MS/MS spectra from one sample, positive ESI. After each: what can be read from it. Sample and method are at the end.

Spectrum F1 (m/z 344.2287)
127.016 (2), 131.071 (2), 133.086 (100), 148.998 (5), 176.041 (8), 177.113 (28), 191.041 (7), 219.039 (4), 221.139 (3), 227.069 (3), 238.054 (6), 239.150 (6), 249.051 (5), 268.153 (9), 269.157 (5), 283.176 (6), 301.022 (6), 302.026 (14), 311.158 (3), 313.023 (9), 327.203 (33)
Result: Precursor loses NH3 to 327.203. Fragments with one fitting formula: 133.086 C6H13O3+. Commonly read as 133.086 (polyethylene glycol unit), though other structures fit. tR 147 s.

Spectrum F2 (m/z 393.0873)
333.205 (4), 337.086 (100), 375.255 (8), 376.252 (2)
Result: Tentative formulas, best first: C16H17N4O6S+ 0.40. tR 185 s.

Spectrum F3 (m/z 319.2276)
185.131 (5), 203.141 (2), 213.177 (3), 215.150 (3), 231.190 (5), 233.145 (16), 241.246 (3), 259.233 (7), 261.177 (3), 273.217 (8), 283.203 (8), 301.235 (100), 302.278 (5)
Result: Ion formula C20H31O3+; adduct and structure open. This scan alone may not settle the call. Some main peaks are unassigned, so the spectrum may be mixed. tR 194 s.

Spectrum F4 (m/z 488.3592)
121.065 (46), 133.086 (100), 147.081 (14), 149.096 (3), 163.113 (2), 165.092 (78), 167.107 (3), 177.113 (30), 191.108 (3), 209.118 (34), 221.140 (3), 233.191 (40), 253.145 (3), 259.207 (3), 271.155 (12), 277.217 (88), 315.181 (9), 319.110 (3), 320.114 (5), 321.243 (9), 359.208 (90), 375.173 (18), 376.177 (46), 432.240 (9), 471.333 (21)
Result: Likely CC(C)(C)CC(C)(C)c1ccc(OCCOCCOCCOCCOCCOCCO)cc1 (C26H46O7, [M+NH4]+). Class: Benzene and substituted derivatives. Estimated probability 0.72. tR 364 s.
Candidates for C26H46O7 [M+NH4]+, with the chance of each: CC(C)(C)CC(C)(C)c1ccc(OCCOCCOCCOCCOCCOCCO)cc1 0.72 | not listed 0.28
Peak assignments: 121.065 C8H9O+ | 147.081 C10H11O+ | 165.092 C10H13O2+ | 209.118 C12H17O3+ | 233.191 C16H25O+ (*CCOc1ccc(C(C)(C)CC(C)(C)C)cc1) | 271.155 C14H23O5+ | 315.181 C16H27O6+ (C10H23NO lost) | 359.208 C18H31O7+ (*c1ccc(OCCOCCOCCOCCOCCOCCO)cc1) | 471.333 C26H47O7+ (NH3 lost)

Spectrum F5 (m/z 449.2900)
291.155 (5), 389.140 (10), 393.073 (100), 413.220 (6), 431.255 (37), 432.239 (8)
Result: Ion formula C24H42NaO6+; adduct and structure open. This ion alone may not settle the call. tR 368 s.

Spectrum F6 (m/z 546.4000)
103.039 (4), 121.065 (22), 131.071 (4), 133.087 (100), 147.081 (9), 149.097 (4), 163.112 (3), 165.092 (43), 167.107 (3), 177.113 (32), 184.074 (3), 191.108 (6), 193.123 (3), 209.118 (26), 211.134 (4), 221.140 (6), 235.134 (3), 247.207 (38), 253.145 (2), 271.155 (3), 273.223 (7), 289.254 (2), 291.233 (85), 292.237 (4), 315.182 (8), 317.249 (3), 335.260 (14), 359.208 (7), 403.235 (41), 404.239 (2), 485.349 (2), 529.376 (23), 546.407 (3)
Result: [M+NH4]+ of C29H52O8; a weak lead is CCCCCCCCCc1ccc(OCCOCCOCCOCCOCCOCCOCCO)cc1 or something close to it. Estimated probability 0.51. tR 393 s.
Candidates for C29H52O8 [M+NH4]+, with the chance of each: CCCCCCCCCc1ccc(OCCOCCOCCOCCOCCOCCOCCO)cc1 0.21 | CCCCCCC(C)(C)c1ccc(OCCOCCOCCOCCOCCOCCOCCO)cc1 0.17 | not listed 0.62
Peak assignments: 121.065 C8H9O+ | 147.081 C10H11O+ | 149.097 C10H13O+ | 165.092 C10H13O2+ | 191.108 C12H15O2+ | 209.118 C12H17O3+ | 211.134 C12H19O3+ | 247.207 C17H27O+ | 273.223 C19H29O+ | 291.233 C19H31O2+ | 315.182 C16H27O6+ | 359.208 C18H31O7+ (C11H25NO lost) | 403.235 C20H35O8+ (C9H21N lost) | 529.376 C29H53O8+ (NH3 lost) | 546.407 C29H56NO8+ precursor

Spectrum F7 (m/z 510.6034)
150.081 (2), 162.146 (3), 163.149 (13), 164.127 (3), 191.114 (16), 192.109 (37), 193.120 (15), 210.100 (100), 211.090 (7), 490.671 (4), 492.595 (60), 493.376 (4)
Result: Precursor loses H2O to 492.595. Fragments with one fitting formula: 163.149 C12H19+. tR 464 s.

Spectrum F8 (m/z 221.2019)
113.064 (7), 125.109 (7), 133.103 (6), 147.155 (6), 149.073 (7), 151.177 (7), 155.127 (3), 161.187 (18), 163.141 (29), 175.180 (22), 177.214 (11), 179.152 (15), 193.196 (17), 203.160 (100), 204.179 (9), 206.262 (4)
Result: Best ion formula, uncertain: C14H25N2+. This scan alone may not settle the call. tR 618 s.

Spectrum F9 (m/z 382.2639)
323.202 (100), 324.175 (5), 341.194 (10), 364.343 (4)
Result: Unassigned. tR 654 s.

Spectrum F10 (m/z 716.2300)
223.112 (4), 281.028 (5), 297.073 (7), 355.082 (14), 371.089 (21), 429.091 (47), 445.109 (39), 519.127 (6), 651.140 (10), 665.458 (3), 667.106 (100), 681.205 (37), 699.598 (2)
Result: Likely siloxane background ion. This scan alone may not settle the call. Estimated probability 0.93. tR 900 s.

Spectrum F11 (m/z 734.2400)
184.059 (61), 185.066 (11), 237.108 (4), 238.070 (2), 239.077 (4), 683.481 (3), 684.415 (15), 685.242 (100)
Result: Tentative formulas, best first: C37H40N3O11S+ 0.08. tR 1106 s.

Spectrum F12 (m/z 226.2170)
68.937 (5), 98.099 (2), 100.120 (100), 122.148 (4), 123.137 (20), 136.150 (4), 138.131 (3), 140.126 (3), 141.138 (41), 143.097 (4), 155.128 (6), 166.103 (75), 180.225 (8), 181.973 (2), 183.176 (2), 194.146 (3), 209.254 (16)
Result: Best ion formula, uncertain: C14H28NO+. This scan alone may not settle the call. tR 1168 s.

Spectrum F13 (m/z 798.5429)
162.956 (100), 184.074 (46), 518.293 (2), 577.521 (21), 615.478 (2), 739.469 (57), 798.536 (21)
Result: Likely formula C42H82NO8P ([M+K]+, ion C42H82KNO8P+). Class: Glycerophospholipids. Estimated probability 0.87. tR 1213 s.
Peak assignments: 162.956 C2H5KO4P+ | 577.521 C37H69O4+ | 739.469 C39H73KO8P+ (C3H9N lost) | 798.536 C42H82KNO8P+ precursor

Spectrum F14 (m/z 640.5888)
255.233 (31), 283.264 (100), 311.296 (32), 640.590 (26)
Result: Best ion formula, uncertain: C39H78NO5+. tR 1315 s.
Peak assignments: 255.233 C16H31O2+ | 283.264 C18H35O2+ | 311.296 C20H39O2+ | 640.590 C39H78NO5+ precursor

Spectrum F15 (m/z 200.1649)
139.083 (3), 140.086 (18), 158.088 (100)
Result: Best ion formula, uncertain: C11H22NO2+. Some main peaks are unassigned, so the spectrum may be mixed. tR 1619 s.

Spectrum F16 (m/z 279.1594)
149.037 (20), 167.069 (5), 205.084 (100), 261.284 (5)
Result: Best ion formula, uncertain: C16H23O4+. Some main peaks are unassigned, so the spectrum may be mixed. tR 1655 s.

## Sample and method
Mass spectrometer: LTQ Velos ETD
Run type: pooled QC
Method: LC-MS/MS lipidomics, positive mode
Title: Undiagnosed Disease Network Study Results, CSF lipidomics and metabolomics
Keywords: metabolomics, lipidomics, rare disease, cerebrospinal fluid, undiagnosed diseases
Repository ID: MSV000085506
